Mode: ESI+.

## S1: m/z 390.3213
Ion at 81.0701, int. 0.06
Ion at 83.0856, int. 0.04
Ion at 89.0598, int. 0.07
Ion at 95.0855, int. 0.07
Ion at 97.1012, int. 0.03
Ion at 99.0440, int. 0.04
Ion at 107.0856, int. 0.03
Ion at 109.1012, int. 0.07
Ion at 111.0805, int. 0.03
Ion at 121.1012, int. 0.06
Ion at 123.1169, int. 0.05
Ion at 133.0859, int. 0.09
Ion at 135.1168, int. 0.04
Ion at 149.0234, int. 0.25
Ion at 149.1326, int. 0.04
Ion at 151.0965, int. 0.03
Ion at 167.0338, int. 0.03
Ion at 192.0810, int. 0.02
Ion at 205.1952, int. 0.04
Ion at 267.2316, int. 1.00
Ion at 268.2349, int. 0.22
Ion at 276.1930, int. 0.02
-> Tentative composition C21H44NO5+. Another ion of the same compound would help confirm this. Much of the strong signal is not assigned to this ion. RT 414 s.

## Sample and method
The study covers: Homo sapiens, Propionibacterium acnes
Mass spectrometer: Q Exactive
Preparation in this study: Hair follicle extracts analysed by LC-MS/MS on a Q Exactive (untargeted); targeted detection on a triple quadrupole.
Study: hair follicles propimycin detection
